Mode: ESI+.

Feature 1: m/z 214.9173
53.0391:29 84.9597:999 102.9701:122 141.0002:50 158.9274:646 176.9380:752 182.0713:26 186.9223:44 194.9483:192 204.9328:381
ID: Likely inorganic or metal-containing ion. Estimated probability 0.80. RT = 70 s

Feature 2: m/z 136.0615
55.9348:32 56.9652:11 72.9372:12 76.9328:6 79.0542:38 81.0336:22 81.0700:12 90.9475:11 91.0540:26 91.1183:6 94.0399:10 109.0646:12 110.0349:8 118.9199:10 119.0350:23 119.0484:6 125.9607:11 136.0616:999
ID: Ion formula probably C5H6N5+. RT = 56 s

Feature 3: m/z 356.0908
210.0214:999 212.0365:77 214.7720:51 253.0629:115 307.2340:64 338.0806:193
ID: Candidate ion formulas, none certain: C14H18N3O6S+ (score 0.24, explains 81%). Mass differences fit H2O to 338.0806. RT = 60 s

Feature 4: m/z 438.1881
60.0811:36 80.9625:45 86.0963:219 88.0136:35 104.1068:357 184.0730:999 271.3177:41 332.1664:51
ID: By mass alone: 104.1068 C5H14NO+, 86.0963 C5H12N+. Possible markers: 104.1068 (choline). RT = 66 s

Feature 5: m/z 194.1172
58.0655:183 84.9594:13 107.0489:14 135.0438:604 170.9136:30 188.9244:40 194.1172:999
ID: Tentatively (4-carboxyphenyl)methyl-trimethylazanium, C[N+](C)(C)Cc1ccc(C(=O)O)cc1 (C11H16NO2, [M]+). Estimated probability 0.57. RT = 69 s.
Ranked candidates for C11H16NO2 [M]+: (4-carboxyphenyl)methyl-trimethylazanium, C[N+](C)(C)Cc1ccc(C(=O)O)cc1 (57%); (3-carboxyphenyl)methyl-trimethylazanium, C[N+](C)(C)Cc1cccc(C(=O)O)c1 (6%); other (37%)

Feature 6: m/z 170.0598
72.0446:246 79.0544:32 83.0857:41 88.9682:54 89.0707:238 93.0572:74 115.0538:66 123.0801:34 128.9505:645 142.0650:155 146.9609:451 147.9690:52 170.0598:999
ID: Tentatively Indoleacrylic acid, O=C(O)C=Cc1c[nH]c2ccccc12 (C11H9NO2, [M+H-H2O]+). RT = 55 s

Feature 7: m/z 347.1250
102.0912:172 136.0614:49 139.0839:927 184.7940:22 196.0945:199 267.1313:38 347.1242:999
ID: By mass alone: 136.0614 C5H6N5+, 102.0912 C5H12NO+. RT = 61 s

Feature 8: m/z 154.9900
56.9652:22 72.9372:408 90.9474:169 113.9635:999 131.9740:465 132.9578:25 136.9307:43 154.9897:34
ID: Likely inorganic or metal-containing ion. Estimated probability 0.80. RT = 70 s

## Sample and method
Sample origin: Mus musculus
MS platform: Q Exactive
Preparation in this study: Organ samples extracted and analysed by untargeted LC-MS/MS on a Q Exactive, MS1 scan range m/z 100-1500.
Run details: sex: female; material: heart
Project: ABX 3D Mouse Plates 22-28
Accession: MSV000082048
